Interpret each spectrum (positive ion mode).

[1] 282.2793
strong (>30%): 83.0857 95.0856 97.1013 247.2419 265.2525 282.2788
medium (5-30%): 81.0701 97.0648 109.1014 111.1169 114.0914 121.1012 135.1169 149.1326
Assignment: Tentatively the lipid FA 18:1 amide (C18H35NO, [M+H]+). Confidence 0.52. RT 11.2 min.
Peak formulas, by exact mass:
81.0701 = C6H9+
83.0857 = C6H11+
95.0856 = C7H11+
97.0648 = C6H9O+
97.1013 = C7H13+
109.1014 = C8H13+
111.1169 = C8H15+
114.0914 = C6H12NO+
121.1012 = C9H13+
135.1169 = C10H15+
149.1326 = C11H17+
247.2419 = C18H31+ (loss of H2O + NH3)
265.2525 = C18H33O+ (loss of NH3)
282.2788 = precursor

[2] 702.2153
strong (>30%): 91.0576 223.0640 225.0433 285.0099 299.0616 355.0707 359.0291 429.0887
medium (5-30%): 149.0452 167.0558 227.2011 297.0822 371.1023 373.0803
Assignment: Reads as siloxane background ion. Confidence 0.95. RT 11.2 min.

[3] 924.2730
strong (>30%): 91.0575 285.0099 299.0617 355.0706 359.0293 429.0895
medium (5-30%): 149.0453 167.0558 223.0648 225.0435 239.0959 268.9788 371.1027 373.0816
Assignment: Reads as siloxane background ion. Confidence 0.95. RT 11.2 min.

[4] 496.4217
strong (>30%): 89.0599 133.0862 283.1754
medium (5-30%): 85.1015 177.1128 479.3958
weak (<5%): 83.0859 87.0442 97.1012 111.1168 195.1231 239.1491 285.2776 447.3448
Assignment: Ion C26H58NO7+, likely [M+NH4]+ of C26H54O7; structure open. Likely class: Organooxygen compounds. Confidence 0.90. RT 11.3 min.
Peak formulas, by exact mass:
85.1015 = C6H13+
87.0442 = C4H7O2+
239.1491 = C10H23O6+
283.1754 = C12H27O7+
479.3958 = C26H55O7+ (loss of NH3)
Ranked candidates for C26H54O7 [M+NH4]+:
3,6,9,12,15,18-Hexaoxadotriacontan-1-ol, CCCCCCCCCCCCCCOCCOCCOCCOCCOCCOCCO 0.30
CCCCCCCCCCCCC(C)OCCOCCOCCOCCOCCOCCO (in silico) 0.07
other 0.63

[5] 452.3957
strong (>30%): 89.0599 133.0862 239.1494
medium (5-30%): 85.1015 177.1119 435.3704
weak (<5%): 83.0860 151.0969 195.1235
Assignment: [M+NH4]+ of C24H50O6; probably CCCCCCCCCCCCCCOCCOCCOCCOCCOCCO or a near isomer. Likely class: Organooxygen compounds. Confidence 0.74. RT 11.3 min.
Peak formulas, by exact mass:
83.0860 = C6H11+
85.1015 = C6H13+
151.0969 = C6H15O4+
239.1494 = C10H23O6+
435.3704 = C24H51O6+ (loss of NH3)
Ranked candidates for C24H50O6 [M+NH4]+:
CCCCCCCCCCCCCCOCCOCCOCCOCCOCCO 0.74
other 0.26

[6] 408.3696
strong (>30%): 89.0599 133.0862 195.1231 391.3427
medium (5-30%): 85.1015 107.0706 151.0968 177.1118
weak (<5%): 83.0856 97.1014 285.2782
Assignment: Tentatively 2-[2-[2-(2-tetradecoxyethoxy)ethoxy]ethoxy]ethanol, CCCCCCCCCCCCCCOCCOCCOCCOCCO or a related isomer (C22H46O5, [M+NH4]+). Confidence 0.69. RT 11.3 min.
Peak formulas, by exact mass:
85.1015 = C6H13+
107.0706 = C4H11O3+
151.0968 = C6H15O4+
195.1231 = C8H19O5+
391.3427 = C22H47O5+ (loss of NH3)
Ranked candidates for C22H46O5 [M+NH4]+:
2-[2-[2-(2-tetradecoxyethoxy)ethoxy]ethoxy]ethanol, CCCCCCCCCCCCCCOCCOCCOCCOCCO 0.69
other 0.31

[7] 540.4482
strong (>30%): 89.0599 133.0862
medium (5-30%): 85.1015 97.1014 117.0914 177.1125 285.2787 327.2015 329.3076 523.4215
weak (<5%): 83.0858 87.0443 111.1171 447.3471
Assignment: Tentatively CCCCCCCCCCCCCCOCCOCCOCCOCCOCCOCCOCCO or a related isomer (C28H58O8, [M+NH4]+). Confidence 0.53. RT 11.3 min.
Peak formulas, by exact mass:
83.0858 = C6H11+
85.1015 = C6H13+
87.0443 = C4H7O2+
97.1014 = C7H13+
117.0914 = C6H13O2+
285.2787 = C18H37O2+
327.2015 = C14H31O8+
523.4215 = C28H59O8+ (loss of NH3)
Ranked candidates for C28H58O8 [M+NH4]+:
CCCCCCCCCCCCCCOCCOCCOCCOCCOCCOCCOCCO 0.53
other 0.47

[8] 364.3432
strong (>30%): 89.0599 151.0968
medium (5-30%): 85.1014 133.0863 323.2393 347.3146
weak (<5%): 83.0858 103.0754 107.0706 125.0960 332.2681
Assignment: Tentatively 2-[2-(2-tetradecoxyethoxy)ethoxy]ethanol, CCCCCCCCCCCCCCOCCOCCOCCO or a related isomer (C20H42O4, [M+NH4]+). Confidence 0.61. RT 11.3 min.
Peak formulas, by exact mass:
85.1014 = C6H13+
151.0968 = C6H15O4+
Ranked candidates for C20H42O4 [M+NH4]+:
2-[2-(2-tetradecoxyethoxy)ethoxy]ethanol, CCCCCCCCCCCCCCOCCOCCOCCO 0.61
other 0.39

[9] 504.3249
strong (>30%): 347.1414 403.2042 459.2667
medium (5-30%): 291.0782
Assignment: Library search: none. Candidate ion formulas, none certain: C29H47NO4P+ 0.23. Neutral losses: C2H7N to 459.2667. RT 11.3 min.

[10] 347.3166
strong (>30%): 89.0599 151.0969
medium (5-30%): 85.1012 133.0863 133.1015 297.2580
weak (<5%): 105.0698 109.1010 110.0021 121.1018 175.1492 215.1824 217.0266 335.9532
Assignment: [M+H]+ of C20H42O4; probably 2-[2-(2-tetradecoxyethoxy)ethoxy]ethanol, CCCCCCCCCCCCCCOCCOCCOCCO or a near isomer. Likely class: Organooxygen compounds. Confidence 0.70. RT 11.4 min.
Peak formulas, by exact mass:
85.1012 = C6H13+
105.0698 = C8H9+
109.1010 = C8H13+
133.1015 = C10H13+
151.0969 = C6H15O4+
175.1492 = C13H19+
Ranked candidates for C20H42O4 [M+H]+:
2-[2-(2-tetradecoxyethoxy)ethoxy]ethanol, CCCCCCCCCCCCCCOCCOCCOCCO 0.70
other 0.30

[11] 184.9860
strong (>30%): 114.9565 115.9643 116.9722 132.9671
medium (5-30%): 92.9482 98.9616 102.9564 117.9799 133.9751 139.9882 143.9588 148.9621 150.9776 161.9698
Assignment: Reads as inorganic or metal-containing ion. Confidence 0.80. RT 11.4 min.

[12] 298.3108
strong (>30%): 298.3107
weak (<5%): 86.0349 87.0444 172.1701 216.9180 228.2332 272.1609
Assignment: Composition C19H40NO+; not identified further. RT 11.4 min.

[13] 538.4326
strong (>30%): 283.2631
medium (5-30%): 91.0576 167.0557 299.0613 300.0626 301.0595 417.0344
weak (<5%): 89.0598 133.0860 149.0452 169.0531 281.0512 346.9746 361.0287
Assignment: Tentatively CCCCCCCCCCCCCCCOCCOCCOCCOCCOCCOCC(=O)OC or a related isomer (C28H56O8, [M+NH4]+). This scan alone may not settle the call. Confidence 0.63. RT 11.4 min.
Peak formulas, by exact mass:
149.0452 = C5H9O5+
167.0557 = C5H11O6+
283.2631 = C18H35O2+
Ranked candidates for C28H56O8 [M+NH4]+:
CCCCCCCCCCCCCCCOCCOCCOCCOCCOCCOCC(=O)OC 0.63
other 0.37

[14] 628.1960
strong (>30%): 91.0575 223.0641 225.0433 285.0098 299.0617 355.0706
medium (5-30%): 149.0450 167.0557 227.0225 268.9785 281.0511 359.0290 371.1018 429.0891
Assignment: Reads as siloxane background ion. Confidence 0.95. RT 11.5 min.

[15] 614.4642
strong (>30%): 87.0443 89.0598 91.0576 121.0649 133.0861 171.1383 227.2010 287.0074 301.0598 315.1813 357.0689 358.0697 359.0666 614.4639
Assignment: Tentative composition C34H64NO8+. This scan alone may not settle the call. Confidence 0.89. RT 11.6 min.
Peak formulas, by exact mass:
87.0443 = C4H7O2+
121.0649 = C8H9O+
171.1383 = C10H19O2+
227.2010 = C14H27O2+
315.1813 = C16H27O6+
614.4639 = precursor

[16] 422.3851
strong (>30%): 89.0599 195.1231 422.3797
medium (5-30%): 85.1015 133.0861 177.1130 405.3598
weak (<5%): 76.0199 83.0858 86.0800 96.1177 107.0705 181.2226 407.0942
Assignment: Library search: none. Formula: undetermined. Neutral losses: NH3 to 405.3598. Small ions: 133.0861 C6H13O3+, 89.0599 C4H9O2+, 85.1015 C6H13+. RT 11.6 min.

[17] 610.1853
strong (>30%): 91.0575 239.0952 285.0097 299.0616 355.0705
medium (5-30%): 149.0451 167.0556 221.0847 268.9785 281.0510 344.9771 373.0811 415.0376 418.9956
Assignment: Reads as siloxane background ion. Confidence 0.95. RT 11.6 min.

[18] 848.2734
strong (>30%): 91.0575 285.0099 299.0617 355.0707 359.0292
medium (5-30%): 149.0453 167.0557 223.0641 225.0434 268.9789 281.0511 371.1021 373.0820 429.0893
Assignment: Reads as siloxane background ion. Confidence 0.95. RT 11.6 min.

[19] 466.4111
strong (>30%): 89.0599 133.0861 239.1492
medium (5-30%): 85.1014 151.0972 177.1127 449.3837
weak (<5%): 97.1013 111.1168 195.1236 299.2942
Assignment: Tentatively CCCCCCCCCCCCCCCOCCOCCOCCOCCOCCO or a related isomer (C25H52O6, [M+NH4]+). Confidence 0.54. RT 11.6 min.
Peak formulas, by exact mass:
85.1014 = C6H13+
151.0972 = C6H15O4+
239.1492 = C10H23O6+
449.3837 = C25H53O6+ (loss of NH3)
Ranked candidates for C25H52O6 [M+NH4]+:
CCCCCCCCCCCCCCCOCCOCCOCCOCCOCCO 0.54
other 0.46

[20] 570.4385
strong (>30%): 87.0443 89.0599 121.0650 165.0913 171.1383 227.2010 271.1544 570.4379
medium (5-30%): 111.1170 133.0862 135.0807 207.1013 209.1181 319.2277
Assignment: Tentative composition C32H60NO7+. This scan alone may not settle the call. Confidence 0.64. RT 11.6 min.
Peak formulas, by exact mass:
87.0443 = C4H7O2+
111.1170 = C8H15+
121.0650 = C8H9O+
135.0807 = C9H11O+
165.0913 = C10H13O2+
171.1383 = C10H19O2+
207.1013 = C12H15O3+
209.1181 = C12H17O3+
227.2010 = C14H27O2+
271.1544 = C14H23O5+
570.4379 = precursor

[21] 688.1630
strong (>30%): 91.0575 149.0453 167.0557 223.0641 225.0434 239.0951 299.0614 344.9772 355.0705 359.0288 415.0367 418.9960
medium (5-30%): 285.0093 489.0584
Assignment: Reads as siloxane background ion. Confidence 0.95. RT 11.6 min.

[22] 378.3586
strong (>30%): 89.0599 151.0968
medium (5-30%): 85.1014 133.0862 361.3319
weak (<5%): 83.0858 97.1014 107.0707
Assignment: Tentatively 2-[2-(2-pentadecoxyethoxy)ethoxy]ethanol, CCCCCCCCCCCCCCCOCCOCCOCCO or a related isomer (C21H44O4, [M+NH4]+). Confidence 0.66. RT 11.6 min.
Peak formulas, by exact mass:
85.1014 = C6H13+
107.0707 = C4H11O3+
151.0968 = C6H15O4+
361.3319 = C21H45O4+ (loss of NH3)
Ranked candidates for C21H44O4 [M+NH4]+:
2-[2-(2-pentadecoxyethoxy)ethoxy]ethanol, CCCCCCCCCCCCCCCOCCOCCOCCO 0.66
other 0.34

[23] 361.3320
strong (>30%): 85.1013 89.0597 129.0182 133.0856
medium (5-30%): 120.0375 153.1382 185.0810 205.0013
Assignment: Composition C21H45O4+; not identified further. RT 11.6 min.

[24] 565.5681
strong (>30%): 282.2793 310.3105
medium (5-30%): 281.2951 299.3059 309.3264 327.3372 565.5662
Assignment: [M+H]+ of C36H72N2O2; probably N-[2-(hexadecanoylamino)ethyl]octadecanamide, CCCCCCCCCCCCCCCCCC(=O)NCCNC(=O)CCCCCCCCCCCCCCC or a near isomer. Confidence 0.73. RT 11.6 min.
Peak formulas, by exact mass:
281.2951 = C18H37N2+
282.2793 = C18H36NO+
299.3059 = C18H39N2O+
309.3264 = C20H41N2+
310.3105 = C20H40NO+
327.3372 = C20H43N2O+
565.5662 = precursor
Ranked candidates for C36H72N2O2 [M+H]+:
N-[2-(hexadecanoylamino)ethyl]octadecanamide, CCCCCCCCCCCCCCCCCC(=O)NCCNC(=O)CCCCCCCCCCCCCCC 0.73
other 0.27

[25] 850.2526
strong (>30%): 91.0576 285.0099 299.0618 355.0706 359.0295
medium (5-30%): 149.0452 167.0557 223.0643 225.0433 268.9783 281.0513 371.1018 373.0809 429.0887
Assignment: Reads as siloxane background ion. Confidence 0.95. RT 11.8 min.

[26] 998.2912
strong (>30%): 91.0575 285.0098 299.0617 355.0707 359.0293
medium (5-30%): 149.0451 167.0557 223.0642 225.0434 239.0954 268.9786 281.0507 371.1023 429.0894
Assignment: Reads as siloxane background ion. Confidence 0.95. RT 11.9 min.

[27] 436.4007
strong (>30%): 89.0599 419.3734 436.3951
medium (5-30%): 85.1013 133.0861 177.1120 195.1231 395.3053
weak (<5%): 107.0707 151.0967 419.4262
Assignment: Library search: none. Formula: undetermined. Neutral losses: NH3 to 419.3734. Small ions: 133.0861 C6H13O3+, 107.0707 C4H11O3+, 89.0599 C4H9O2+, 85.1013 C6H13+. RT 11.9 min.

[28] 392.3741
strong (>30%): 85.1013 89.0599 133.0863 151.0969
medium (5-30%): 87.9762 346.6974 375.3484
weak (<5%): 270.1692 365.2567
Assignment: [M+NH4]+ of C22H46O4; probably 2-[2-(2-hexadecoxyethoxy)ethoxy]ethanol, CCCCCCCCCCCCCCCCOCCOCCOCCO or a near isomer. Confidence 0.71. RT 11.9 min.
Peak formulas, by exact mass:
85.1013 = C6H13+
151.0969 = C6H15O4+
375.3484 = C22H47O4+ (loss of NH3)
Ranked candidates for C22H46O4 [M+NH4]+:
2-[2-(2-hexadecoxyethoxy)ethoxy]ethanol, CCCCCCCCCCCCCCCCOCCOCCOCCO 0.71
other 0.29

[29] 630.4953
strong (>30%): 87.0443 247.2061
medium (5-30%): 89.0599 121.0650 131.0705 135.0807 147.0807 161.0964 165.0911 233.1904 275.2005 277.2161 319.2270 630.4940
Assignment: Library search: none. Candidate ion formulas, none certain: C35H68NO8+ 0.82. Assuming C35H68NO8+: main product ions: 319.2270 C20H31O3+, 277.2161 C18H29O2+, 275.2005 C18H27O2+, 247.2061 C17H27O+, 233.1904 C16H25O+, 165.0911 C10H13O2+, 161.0964 C11H13O+, 147.0807 C10H11O+, 135.0807 C9H11O+, 131.0705 C6H11O3+, 121.0650 C8H9O+, 87.0443 C4H7O2+. RT 11.9 min.

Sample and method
Source given for the study: environmental samples
Acquired on: Q Exactive
Setting: coral reef, Moorea
Material: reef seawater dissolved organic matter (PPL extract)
Extract: solid-phase extraction (PPL)
Data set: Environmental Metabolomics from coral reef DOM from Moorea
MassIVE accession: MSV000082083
